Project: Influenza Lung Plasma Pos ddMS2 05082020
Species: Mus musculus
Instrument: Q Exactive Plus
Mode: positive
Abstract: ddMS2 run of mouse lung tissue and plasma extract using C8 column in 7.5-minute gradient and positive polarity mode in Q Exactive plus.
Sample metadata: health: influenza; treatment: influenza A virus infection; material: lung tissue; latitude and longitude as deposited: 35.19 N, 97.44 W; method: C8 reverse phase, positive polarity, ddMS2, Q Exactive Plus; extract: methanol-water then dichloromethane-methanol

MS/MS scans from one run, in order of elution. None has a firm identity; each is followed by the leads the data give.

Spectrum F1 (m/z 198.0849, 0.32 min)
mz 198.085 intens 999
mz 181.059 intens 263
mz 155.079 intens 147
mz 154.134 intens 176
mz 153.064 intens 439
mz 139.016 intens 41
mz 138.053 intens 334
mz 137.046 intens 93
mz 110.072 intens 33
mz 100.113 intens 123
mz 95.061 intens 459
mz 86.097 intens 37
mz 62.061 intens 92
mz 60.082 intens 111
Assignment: Likely Citrulline, NC(=O)NCCCC(N)C(=O)O (C6H13N3O3, [M+Na]+).
Ranked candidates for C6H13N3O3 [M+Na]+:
  Citrulline, NC(=O)NCCCC(N)C(=O)O 0.84
  something else 0.16
Peak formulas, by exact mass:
  60.082 C3H10N+
  62.061 C2H8NO+
  86.097 C5H12N+
  95.061 C5H7N2+
  110.072 C5H8N3+
  138.053 C5H9NNaO2+
  153.064 C5H10N2NaO2+
  155.079 C5H12N2NaO2+
  181.059 C6H10N2NaO3+
  198.085 C6H13N3NaO3+ (precursor)

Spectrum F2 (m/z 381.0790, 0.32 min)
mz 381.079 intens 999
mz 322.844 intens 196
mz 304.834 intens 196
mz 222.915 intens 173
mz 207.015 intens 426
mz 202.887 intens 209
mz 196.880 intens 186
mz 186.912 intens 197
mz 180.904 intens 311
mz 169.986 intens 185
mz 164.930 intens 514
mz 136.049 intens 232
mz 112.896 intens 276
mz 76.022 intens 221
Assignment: Reads as inorganic or metal-containing ion.

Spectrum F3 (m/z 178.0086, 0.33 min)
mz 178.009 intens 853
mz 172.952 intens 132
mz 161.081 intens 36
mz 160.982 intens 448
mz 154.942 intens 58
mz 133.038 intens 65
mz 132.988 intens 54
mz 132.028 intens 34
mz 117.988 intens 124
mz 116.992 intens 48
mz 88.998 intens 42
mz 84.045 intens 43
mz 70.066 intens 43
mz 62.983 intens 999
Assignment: Reads as inorganic or metal-containing ion. A better scan would help confirm this.

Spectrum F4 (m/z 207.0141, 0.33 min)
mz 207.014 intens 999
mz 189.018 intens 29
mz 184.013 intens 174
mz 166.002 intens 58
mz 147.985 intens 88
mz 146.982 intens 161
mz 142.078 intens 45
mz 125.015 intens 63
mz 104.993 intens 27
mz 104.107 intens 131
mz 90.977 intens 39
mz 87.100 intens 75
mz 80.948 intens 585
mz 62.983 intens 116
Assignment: Tentative composition C5H9KN2NaO3+. This ion alone may not settle the call.

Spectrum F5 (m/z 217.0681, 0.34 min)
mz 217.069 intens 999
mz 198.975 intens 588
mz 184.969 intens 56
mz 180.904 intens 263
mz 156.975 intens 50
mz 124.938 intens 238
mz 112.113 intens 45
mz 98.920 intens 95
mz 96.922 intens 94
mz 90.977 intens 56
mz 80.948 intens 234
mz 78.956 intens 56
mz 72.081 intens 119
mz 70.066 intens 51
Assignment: Reads as inorganic or metal-containing ion. A better scan would help confirm this.

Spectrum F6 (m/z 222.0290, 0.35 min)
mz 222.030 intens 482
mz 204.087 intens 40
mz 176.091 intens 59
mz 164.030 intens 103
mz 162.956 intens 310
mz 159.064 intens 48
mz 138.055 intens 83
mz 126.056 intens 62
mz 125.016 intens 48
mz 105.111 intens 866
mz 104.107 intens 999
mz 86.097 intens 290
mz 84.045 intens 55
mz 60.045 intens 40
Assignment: Tentative composition C5H14KNO4P+. This ion alone may not settle the call.
Peak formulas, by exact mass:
  60.045 C2H6NO+
  84.045 C4H6NO+
  86.097 C5H12N+
  104.107 C5H14NO+
  162.956 C2H5KO4P+
  222.030 C5H14KNO4P+ (precursor)

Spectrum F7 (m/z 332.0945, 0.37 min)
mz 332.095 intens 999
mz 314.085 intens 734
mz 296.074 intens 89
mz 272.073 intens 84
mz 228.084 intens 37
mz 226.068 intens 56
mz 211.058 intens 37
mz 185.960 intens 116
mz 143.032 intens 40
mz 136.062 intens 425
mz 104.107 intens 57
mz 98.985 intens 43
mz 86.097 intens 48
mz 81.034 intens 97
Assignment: [M+Na]+ of C11H19NO9; best candidate, uncertain: N-acetylneuraminate, CC(=O)NC1C(O)CC(O)(C(=O)O)OC1C(O)C(O)CO.
Ranked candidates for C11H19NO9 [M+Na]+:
  N-acetylneuraminate, CC(=O)NC1C(O)CC(O)(C(=O)O)OC1C(O)C(O)CO 0.60
  Aceneuramic acid, CC(=O)NC(C(O)CC(=O)C(=O)O)C(O)C(O)C(O)CO 0.06
  CC(=O)NC(O)(CC(=O)C(=O)O)CC(O)C(O)C(O)CO 0.04
  CC(=O)NC1CC(O)(C(=O)O)OC(C(O)C(O)CO)C1O 0.03
  something else 0.27
Peak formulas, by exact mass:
  81.034 C5H5O+
  86.097 C5H12N+
  104.107 C5H14NO+
  136.062 C4H10NO4+
  143.032 C4H8NaO4+
  211.058 C8H12NaO5+
  228.084 C8H15NNaO5+
  314.085 C11H17NNaO8+
  332.095 C11H19NNaO9+ (precursor)

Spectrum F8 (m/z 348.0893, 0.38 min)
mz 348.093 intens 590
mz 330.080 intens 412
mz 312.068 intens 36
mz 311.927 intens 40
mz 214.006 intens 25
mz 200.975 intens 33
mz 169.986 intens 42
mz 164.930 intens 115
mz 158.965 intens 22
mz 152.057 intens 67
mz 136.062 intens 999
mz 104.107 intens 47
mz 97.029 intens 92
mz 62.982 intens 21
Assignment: Likely N-Glycolylneuraminic acid, O=C(CO)NC1C(O)CC(O)(C(=O)O)OC1C(O)C(O)CO (C11H19NO10, [M+Na]+).
Ranked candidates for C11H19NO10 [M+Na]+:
  N-Glycolylneuraminic acid, O=C(CO)NC1C(O)CC(O)(C(=O)O)OC1C(O)C(O)CO 0.82
  something else 0.18
Peak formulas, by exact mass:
  97.029 C5H5O2+
  104.107 C5H14NO+
  136.062 C4H10NO4+
  152.057 C4H10NO5+
  330.080 C11H17NNaO9+
  348.093 C11H19NNaO10+ (precursor)

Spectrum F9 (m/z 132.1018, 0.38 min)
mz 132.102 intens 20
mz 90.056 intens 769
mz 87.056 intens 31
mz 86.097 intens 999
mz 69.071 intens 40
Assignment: Tentatively Leucine, CC(C)CC(N)C(=O)O or a related isomer (C6H13NO2, [M+H]+). Likely class: Carboxylic acids and derivatives.
Ranked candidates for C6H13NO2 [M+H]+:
  Leucine, CC(C)CC(N)C(=O)O 0.55
  Isoleucine, CCC(C)C(N)C(=O)O 0.06
  something else 0.39
Peak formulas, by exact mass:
  69.071 C5H9+
  86.097 C5H12N+
  90.056 C3H8NO2+
  132.102 C6H14NO2+ (precursor)

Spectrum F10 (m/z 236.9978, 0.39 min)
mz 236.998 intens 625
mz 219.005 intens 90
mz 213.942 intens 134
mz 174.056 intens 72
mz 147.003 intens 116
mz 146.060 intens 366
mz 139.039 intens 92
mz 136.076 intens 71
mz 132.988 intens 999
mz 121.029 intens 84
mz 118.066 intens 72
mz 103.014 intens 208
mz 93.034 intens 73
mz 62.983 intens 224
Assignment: No formula scored well. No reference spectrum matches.

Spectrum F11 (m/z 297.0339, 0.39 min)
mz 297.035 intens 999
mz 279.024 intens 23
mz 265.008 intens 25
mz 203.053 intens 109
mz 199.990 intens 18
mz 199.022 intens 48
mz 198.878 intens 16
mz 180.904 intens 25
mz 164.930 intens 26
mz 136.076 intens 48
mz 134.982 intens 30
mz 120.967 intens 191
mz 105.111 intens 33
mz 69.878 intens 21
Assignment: Tentative composition C7H15NaO9P+.

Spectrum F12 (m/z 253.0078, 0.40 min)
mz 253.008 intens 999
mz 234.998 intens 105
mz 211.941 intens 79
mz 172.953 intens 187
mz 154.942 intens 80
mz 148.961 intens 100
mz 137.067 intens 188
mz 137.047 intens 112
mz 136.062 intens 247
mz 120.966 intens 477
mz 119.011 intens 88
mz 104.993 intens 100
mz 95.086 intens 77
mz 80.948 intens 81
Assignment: Losses from the precursor: H2O to 234.998, C5H8O4 to 120.966. No formula scored well. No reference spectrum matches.

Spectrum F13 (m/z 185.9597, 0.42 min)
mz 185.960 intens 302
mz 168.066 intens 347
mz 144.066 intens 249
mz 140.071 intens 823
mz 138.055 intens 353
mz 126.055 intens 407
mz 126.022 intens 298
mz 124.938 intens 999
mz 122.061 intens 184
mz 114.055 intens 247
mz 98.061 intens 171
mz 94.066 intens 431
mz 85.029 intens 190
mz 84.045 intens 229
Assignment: Reads as inorganic or metal-containing ion. A better scan would help confirm this.

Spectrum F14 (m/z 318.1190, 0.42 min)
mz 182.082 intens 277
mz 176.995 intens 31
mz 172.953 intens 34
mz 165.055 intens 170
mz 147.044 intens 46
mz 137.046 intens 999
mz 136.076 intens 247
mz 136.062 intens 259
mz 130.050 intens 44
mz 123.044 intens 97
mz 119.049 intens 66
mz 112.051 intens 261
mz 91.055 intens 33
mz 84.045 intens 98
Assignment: Fragments with one fitting formula: 112.051 C4H6N3O+, 84.045 C4H6NO+. Tentative formulas, best first: C14H16N5O4+ (score 0.39, explains 91%). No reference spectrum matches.

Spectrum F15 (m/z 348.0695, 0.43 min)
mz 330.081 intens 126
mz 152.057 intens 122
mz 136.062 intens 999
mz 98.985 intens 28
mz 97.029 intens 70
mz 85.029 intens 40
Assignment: Likely 3'-AMP, Nc1ncnc2c1ncn2C1OC(CO)C(OP(=O)(O)O)C1O or a close isomer (C10H14N5O7P, [M+H]+).
Ranked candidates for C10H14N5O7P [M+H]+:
  3'-AMP, Nc1ncnc2c1ncn2C1OC(CO)C(OP(=O)(O)O)C1O 0.44
  2'-Adenylic acid, Nc1ncnc2c1ncn2C1OC(CO)C(O)C1OP(=O)(O)O 0.14
  adenosine 5'-monophosphate, Nc1ncnc2c1ncn2C1OC(COP(=O)(O)O)C(O)C1O 0.05
  something else 0.37
Peak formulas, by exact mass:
  97.029 C5H5O2+
  136.062 C5H6N5+

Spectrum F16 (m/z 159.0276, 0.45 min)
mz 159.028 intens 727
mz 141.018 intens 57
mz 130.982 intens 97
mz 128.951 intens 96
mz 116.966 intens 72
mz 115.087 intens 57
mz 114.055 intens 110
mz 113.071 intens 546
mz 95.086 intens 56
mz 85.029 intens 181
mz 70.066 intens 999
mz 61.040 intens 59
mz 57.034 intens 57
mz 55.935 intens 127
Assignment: Reads as inorganic or metal-containing ion. A better scan would help confirm this.

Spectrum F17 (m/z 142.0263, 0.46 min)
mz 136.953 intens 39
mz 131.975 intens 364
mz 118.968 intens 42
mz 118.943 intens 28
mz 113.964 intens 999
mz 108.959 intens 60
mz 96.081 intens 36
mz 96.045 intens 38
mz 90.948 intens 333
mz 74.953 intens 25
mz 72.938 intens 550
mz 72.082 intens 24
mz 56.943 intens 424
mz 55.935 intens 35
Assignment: Reads as inorganic or metal-containing ion.

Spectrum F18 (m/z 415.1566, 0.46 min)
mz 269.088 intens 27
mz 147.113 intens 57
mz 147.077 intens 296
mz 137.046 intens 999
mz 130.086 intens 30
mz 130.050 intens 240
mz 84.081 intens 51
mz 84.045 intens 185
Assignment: Fragments with one fitting formula: 147.113 C6H15N2O2+, 147.077 C5H11N2O3+, 130.050 C5H8NO3+, 84.081 C5H10N+, 84.045 C4H6NO+. Tentative formulas, best first: C15H23N6O8+ (score 0.47, explains 91%). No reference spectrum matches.

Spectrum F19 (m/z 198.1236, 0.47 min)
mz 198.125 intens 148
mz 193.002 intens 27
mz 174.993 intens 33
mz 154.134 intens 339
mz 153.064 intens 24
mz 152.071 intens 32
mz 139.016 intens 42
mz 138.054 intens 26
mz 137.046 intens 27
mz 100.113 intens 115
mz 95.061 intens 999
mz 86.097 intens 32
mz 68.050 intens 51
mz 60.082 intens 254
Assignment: [M+H]+ of C9H15N3O2; best candidate, uncertain: Hercynine, C[N+](C)(C)C(Cc1cnc[nH]1)C(=O)[O-].
Ranked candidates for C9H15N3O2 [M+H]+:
  Hercynine, C[N+](C)(C)C(Cc1cnc[nH]1)C(=O)[O-] 0.69
  something else 0.31
Peak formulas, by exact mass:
  60.082 C3H10N+
  68.050 C4H6N+
  95.061 C5H7N2+
  100.113 C6H14N+
  154.134 C8H16N3+
  198.125 C9H16N3O2+ (precursor)

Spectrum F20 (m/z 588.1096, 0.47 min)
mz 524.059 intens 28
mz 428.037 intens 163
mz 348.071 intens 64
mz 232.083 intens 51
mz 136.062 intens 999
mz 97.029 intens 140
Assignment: Likely CCOC1OC(COP(=O)(O)OP(=O)(O)OCC2OC(n3cnc4c(N)ncnc43)C(O)C2O)C(O)C1O or a close isomer (C17H27N5O14P2, [M+H]+).
Ranked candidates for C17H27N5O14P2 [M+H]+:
  CCOC1OC(COP(=O)(O)OP(=O)(O)OCC2OC(n3cnc4c(N)ncnc43)C(O)C2O)C(O)C1O 0.70
  something else 0.30
Peak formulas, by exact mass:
  97.029 C5H5O2+
  136.062 C5H6N5+

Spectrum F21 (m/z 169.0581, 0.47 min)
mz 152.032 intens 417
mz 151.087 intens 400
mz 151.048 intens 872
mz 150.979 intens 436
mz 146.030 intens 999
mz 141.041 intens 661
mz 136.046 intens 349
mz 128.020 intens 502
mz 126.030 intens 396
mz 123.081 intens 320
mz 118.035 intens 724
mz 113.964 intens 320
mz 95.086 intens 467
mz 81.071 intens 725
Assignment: The ion is C5H10N2NaO3+. A better scan would help confirm this.

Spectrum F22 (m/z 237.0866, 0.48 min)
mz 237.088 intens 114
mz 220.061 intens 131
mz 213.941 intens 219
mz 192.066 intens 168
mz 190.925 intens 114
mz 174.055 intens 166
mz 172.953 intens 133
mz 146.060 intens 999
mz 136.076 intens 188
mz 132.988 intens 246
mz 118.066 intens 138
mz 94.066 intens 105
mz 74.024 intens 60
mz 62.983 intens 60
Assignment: [M+H]+ of C11H12N2O4; best candidate, uncertain: Formylkynurenine, NC(CC(=O)c1ccccc1NC=O)C(=O)O.
Ranked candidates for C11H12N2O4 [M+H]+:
  Formylkynurenine, NC(CC(=O)c1ccccc1NC=O)C(=O)O 0.58
  4-(2-aminophenyl)-2-formamido-4-oxobutanoic acid, Nc1ccccc1C(=O)CC(NC=O)C(=O)O 0.03
  something else 0.39
Peak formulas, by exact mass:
  74.024 C2H4NO2+
  94.066 C6H8N+
  118.066 C8H8N+
  136.076 C8H10NO+
  146.060 C9H8NO+
  174.055 C10H8NO2+
  192.066 C10H10NO3+
  220.061 C11H10NO4+
  237.088 C11H13N2O4+ (precursor)

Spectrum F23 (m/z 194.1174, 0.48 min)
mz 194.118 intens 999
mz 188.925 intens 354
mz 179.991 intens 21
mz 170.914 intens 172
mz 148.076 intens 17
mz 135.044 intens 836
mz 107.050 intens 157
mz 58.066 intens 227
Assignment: Tentatively (4-carboxyphenyl)methyl-trimethylazanium, C[N+](C)(C)Cc1ccc(C(=O)O)cc1 or a related isomer (C11H16NO2, [M]+).
Ranked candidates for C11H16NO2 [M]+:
  (4-carboxyphenyl)methyl-trimethylazanium, C[N+](C)(C)Cc1ccc(C(=O)O)cc1 0.46
  (3-carboxyphenyl)methyl-trimethylazanium, C[N+](C)(C)Cc1cccc(C(=O)O)c1 0.03
  something else 0.51
Peak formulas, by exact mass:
  58.066 C3H8N+
  107.050 C7H7O+
  135.044 C8H7O2+
  194.118 C11H16NO2+ (precursor)

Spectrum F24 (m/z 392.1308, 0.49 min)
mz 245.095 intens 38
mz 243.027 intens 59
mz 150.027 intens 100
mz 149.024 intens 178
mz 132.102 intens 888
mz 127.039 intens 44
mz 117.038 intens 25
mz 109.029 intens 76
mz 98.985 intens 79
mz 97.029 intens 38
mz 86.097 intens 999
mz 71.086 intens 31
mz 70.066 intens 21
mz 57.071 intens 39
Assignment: Fragments with one fitting formula: 109.029 C6H5O2+, 86.097 C5H12N+. Tentative formulas, best first: C17H23NNaO8+ (score 0.17, explains 87%); C14H27KNO9+ (score 0.16, explains 87%). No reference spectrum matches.

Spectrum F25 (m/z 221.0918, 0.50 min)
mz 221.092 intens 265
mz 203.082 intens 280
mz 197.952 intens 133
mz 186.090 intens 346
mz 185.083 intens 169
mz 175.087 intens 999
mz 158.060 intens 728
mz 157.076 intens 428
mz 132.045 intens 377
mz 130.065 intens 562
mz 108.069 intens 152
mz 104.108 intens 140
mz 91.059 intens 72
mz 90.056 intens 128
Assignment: [M+H]+ of C11H12N2O3; best candidate, uncertain: Oxindolylalanine, NC(CC1C(=O)Nc2ccccc21)C(=O)O.
Ranked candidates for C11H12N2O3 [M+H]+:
  Oxindolylalanine, NC(CC1C(=O)Nc2ccccc21)C(=O)O 0.60
  O=C(O)C1CC2c3ccccc3NOC2N1 0.04
  2-(3-amino-2-oxo-3,4-dihydro-1H-quinolin-4-yl)acetic acid, NC1C(=O)Nc2ccccc2C1CC(=O)O 0.04
  O=C(O)C1CC2(O)c3ccccc3NC2N1 0.03
  something else 0.29
Peak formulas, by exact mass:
  90.056 C3H8NO2+
  108.069 C6H8N2+•
  130.065 C9H8N+
  132.045 C8H6NO+
  157.076 C10H9N2+
  158.060 C10H8NO+
  175.087 C10H11N2O+
  203.082 C11H11N2O2+
  221.092 C11H13N2O3+ (precursor)

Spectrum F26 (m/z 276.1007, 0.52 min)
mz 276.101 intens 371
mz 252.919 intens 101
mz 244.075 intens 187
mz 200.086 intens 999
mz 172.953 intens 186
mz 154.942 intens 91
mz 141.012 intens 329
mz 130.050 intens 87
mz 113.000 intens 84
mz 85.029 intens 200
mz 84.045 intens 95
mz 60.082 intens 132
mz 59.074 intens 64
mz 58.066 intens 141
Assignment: Losses from the precursor: CH4O to 244.075. Tentative formulas, best first: C10H18N3O4S+ (score 0.56, explains 71%). Top candidate: [M+H]+ of C10H17N3O4S. Assuming C10H18N3O4S+: fragments: 244.075 C9H14N3O3S+, 200.086 C8H14N3OS+, 141.012 C5H5N2OS+, 130.050 C5H8NO3+, 85.029 C4H5O2+, 84.045 C4H6NO+, 60.082 C3H10N+, 58.066 C3H8N+. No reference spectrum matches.

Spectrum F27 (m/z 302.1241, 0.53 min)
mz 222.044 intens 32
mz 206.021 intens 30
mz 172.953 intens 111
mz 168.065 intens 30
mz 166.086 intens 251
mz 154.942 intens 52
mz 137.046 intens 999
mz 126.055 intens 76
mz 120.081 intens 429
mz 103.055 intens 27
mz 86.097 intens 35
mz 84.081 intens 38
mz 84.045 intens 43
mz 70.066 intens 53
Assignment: Fragments with one fitting formula: 120.081 C8H10N+, 70.066 C4H8N+. Tentative formulas, best first: C14H24NO2S2+ (score 0.24, explains 77%). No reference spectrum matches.

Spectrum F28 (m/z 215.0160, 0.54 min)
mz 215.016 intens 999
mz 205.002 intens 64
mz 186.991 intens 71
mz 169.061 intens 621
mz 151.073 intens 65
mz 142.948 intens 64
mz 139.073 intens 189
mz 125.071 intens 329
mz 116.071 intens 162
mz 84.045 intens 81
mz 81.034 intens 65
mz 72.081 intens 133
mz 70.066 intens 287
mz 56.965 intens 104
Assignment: No formula scored well. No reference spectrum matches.

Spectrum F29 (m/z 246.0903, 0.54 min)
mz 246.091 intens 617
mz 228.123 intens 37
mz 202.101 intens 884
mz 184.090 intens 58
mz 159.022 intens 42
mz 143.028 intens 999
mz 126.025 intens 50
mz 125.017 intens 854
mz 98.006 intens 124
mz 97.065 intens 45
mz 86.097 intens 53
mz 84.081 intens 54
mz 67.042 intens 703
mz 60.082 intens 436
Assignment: Tentatively C[N+](C)(C)C(Cc1cnc(SO)[nH]1)C(=O)O or a related isomer (C9H16N3O3S, [M]+). Likely class: Carboxylic acids and derivatives.
Ranked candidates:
  C[N+](C)(C)C(C(=O)[O-])C(O)c1c[nH]c(=S)[nH]1 as [M+H]+ 0.27
  C[N+](C)(C)C(Cc1cnc(SO)[nH]1)C(=O)O as [M]+ 0.21
  something else 0.52
Peak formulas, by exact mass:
  60.082 C3H10N+
  84.081 C5H10N+
  86.097 C5H12N+
  97.065 C6H9O+
  98.006 C4H4NS+
  125.017 C5H5N2S+
  143.028 C5H7N2OS+
  159.022 C5H7N2O2S+
  184.090 C8H14N3S+
  202.101 C8H16N3OS+
  246.091 C9H16N3O3S+ (precursor)
